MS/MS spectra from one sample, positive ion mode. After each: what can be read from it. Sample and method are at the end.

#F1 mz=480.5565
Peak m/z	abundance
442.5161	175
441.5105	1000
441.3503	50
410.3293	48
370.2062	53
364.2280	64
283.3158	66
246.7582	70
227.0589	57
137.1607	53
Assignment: Best ion formula, uncertain: C33H70N+. A better scan would help confirm this. Some main peaks are unassigned, so the spectrum may be mixed. tR 11.1 min.

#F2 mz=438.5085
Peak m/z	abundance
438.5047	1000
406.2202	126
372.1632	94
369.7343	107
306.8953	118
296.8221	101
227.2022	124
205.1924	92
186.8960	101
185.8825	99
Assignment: Best ion formula, uncertain: C30H64N+. A better scan would help confirm this. tR 10.7 min.

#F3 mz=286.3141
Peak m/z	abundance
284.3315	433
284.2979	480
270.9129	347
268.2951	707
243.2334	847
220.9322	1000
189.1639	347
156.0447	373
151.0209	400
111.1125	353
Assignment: Best ion formula, uncertain: C18H40NO+. A better scan would help confirm this. tR 8.1 min.

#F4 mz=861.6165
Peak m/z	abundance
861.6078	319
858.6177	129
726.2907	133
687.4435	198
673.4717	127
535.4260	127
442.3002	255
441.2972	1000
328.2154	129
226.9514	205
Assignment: Best ion formula, uncertain: C52H84NaO8+. What was isolated is the M+2 isotope of that ion. (p = 0.86). tR 10.7 min.

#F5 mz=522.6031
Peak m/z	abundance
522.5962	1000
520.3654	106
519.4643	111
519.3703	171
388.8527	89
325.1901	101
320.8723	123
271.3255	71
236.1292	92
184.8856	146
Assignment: Best ion formula, uncertain: C36H76N+. A better scan would help confirm this. tR 10.0 min.

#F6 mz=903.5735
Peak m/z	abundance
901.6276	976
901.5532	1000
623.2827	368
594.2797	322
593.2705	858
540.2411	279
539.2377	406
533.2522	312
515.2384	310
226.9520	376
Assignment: Ion C55H75N4O7+, likely [M+H]+ of C55H74N4O7; structure open. Likely class: Tetrapyrroles and derivatives. A better scan would help confirm this. (p = 0.74). tR 11.3 min.
Possible structures for C55H74N4O7 [M+H]+ (probability): C=Cc1c(C)c2cc3nc(c4c5nc(cc6[nH]c(cc1[nH]2)c(C)c6CC)C(C)=C5C(=O)OC4(O)C(=O)OC)C(CCC(=O)OCC=C(C)CCCC(C)CCCC(C)CCCC(C)C)C3C: 0.09; CCC1=C(C)C2=NC1=CC1=C(C)C3=C(O)C(O)(C(=O)OC)C(=C4NC(=CC5=NC(=C2)C(C(C)=O)=C5C)C(C)C4CCC(=O)OCC=C(C)CCCC(C)CCCC(C)CCCC(C)C)C3=N1: 0.03; other: 0.88
Peaks: 539.2377 C34H35O6+; 540.2411 C33H34NO6+; 594.2797 C37H40NO6+; 623.2827 C36H39N4O6+

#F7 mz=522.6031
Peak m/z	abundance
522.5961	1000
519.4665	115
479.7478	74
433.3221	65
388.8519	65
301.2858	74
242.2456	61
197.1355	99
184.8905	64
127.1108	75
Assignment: Best ion formula, uncertain: C36H76N+. A better scan would help confirm this. tR 9.9 min.

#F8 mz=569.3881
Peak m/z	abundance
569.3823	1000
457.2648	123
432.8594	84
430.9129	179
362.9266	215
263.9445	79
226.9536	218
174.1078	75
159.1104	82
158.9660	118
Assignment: Best ion formula, uncertain: C33H54NaO6+. Another ion of the same compound would help confirm this. tR 10.2 min.

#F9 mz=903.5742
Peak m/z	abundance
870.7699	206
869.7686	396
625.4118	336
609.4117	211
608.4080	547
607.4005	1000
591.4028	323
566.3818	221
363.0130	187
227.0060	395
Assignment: Ion C55H75N4O7+, likely [M+H]+ of C55H74N4O7; structure open. A better scan would help confirm this. (p = 0.72). tR 12.5 min.
Possible structures for C55H74N4O7 [M+H]+ (probability): C=Cc1c(C)c2cc3nc(c4c5nc(cc6[nH]c(cc1[nH]2)c(C)c6CC)C(C)=C5C(=O)OC4(O)C(=O)OC)C(CCC(=O)OCC=C(C)CCCC(C)CCCC(C)CCCC(C)C)C3C: 0.09; CCC1=C(C)C2=NC1=CC1=C(C)C3=C(O)C(O)(C(=O)OC)C(=C4NC(=CC5=NC(=C2)C(C(C)=O)=C5C)C(C)C4CCC(=O)OCC=C(C)CCCC(C)CCCC(C)CCCC(C)C)C3=N1: 0.03; other: 0.88

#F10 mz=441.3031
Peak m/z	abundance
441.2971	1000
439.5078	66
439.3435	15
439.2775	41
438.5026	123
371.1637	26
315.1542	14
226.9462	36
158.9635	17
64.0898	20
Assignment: Best ion formula, uncertain: C26H42NaO4+. A better scan would help confirm this. tR 10.7 min.

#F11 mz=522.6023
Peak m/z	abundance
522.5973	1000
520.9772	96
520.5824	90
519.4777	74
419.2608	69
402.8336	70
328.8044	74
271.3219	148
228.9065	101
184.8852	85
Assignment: Best ion formula, uncertain: C36H76N+. A better scan would help confirm this. tR 9.8 min.

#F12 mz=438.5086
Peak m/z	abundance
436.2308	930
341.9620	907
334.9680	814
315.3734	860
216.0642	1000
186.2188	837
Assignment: Best ion formula, uncertain: C30H64N+. A better scan would help confirm this. tR 11.8 min.

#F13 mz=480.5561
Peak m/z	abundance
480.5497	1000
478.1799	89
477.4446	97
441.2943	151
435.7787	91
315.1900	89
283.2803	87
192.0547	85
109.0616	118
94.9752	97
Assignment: Best ion formula, uncertain: C33H70N+. A better scan would help confirm this. tR 10.5 min.

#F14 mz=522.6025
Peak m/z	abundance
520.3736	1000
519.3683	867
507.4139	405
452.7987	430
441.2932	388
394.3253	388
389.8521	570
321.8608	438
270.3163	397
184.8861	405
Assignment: Best ion formula, uncertain: C36H76N+. A better scan would help confirm this. tR 10.0 min.

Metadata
Species: Cyanobacteria
Instrument: maXis
Preparation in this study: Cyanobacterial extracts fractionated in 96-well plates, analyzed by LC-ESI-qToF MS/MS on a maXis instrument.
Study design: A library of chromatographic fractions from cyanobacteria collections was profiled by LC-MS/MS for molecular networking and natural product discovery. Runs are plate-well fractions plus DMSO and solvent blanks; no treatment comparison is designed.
Method: LC-ESI-qToF MS/MS, maXis
Title: Cyanobacteria
